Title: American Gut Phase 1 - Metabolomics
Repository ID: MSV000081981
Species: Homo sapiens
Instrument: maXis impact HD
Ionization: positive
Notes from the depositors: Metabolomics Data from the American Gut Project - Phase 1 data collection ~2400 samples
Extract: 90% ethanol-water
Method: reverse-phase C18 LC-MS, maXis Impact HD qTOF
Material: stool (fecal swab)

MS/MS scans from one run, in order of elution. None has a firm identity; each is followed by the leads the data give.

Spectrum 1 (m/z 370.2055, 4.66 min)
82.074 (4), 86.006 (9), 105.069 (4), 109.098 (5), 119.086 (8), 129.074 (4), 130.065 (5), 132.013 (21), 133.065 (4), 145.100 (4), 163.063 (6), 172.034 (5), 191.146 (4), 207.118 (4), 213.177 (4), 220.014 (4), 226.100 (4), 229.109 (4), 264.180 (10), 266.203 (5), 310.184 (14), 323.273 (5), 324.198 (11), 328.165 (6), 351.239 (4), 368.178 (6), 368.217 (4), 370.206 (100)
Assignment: Ion formula probably C19H32NO4S+. A better scan would help confirm this.

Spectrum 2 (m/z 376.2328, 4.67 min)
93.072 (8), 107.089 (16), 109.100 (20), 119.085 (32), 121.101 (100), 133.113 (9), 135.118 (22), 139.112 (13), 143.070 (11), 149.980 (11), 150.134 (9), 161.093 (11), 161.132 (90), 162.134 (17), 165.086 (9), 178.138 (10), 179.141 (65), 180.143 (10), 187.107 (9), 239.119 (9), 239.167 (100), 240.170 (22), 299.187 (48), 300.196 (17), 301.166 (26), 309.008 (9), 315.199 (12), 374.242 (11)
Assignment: Ion formula C18H34NO7+; adduct and structure open. A better scan would help confirm this.
Peaks: 239.167 = C17H21N+• | 161.132 = C12H17+ | 143.070 = C7H11O3+ | 139.112 = C9H15O+ | 121.101 = C9H13+ | 119.085 = C9H11+

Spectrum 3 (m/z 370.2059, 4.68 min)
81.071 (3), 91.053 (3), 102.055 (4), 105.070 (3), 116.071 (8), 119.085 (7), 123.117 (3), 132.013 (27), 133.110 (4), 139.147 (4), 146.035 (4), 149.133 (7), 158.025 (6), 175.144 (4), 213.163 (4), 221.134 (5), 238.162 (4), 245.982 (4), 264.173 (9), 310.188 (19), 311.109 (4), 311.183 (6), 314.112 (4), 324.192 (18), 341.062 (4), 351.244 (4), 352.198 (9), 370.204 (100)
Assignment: Ion formula probably C19H32NO4S+. A better scan would help confirm this.

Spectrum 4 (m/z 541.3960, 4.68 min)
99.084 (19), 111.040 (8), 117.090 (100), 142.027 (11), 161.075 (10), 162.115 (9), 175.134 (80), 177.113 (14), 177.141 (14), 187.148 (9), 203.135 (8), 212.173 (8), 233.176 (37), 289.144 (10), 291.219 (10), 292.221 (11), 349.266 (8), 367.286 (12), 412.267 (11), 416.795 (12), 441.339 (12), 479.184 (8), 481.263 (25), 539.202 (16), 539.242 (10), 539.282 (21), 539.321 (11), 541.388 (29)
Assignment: Ion formula probably C27H57O10+.

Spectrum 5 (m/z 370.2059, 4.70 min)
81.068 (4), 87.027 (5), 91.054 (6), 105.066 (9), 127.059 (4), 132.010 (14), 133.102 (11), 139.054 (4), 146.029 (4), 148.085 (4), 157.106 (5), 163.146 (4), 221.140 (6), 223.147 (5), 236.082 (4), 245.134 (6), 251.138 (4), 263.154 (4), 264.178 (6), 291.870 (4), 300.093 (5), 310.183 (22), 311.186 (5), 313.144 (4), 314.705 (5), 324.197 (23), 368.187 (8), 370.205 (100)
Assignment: Ion formula probably C19H32NO4S+. A better scan would help confirm this.

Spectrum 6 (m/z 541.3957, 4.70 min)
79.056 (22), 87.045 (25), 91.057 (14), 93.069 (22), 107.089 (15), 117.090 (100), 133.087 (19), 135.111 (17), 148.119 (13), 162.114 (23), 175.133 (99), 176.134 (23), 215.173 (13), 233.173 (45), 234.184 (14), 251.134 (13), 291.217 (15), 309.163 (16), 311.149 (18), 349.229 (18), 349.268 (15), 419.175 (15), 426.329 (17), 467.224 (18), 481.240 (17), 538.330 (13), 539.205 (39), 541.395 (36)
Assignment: Likely PPG (9), CC(O)COC(C)COC(C)COC(C)COC(C)COC(C)COC(C)COC(C)COC(C)CO (C27H56O10, [M+H]+).

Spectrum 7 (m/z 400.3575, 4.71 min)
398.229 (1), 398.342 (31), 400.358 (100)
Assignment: Ion formula C27H46NO+; adduct and structure open. A better scan would help confirm this.

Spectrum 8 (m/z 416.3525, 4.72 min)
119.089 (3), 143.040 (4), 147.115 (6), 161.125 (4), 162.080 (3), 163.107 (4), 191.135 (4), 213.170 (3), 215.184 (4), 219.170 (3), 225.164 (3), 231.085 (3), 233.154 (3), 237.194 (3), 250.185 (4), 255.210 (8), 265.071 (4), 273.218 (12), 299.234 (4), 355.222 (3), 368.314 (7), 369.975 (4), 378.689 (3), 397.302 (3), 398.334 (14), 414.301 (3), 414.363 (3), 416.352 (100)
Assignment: Ion formula probably C27H46NO2+.
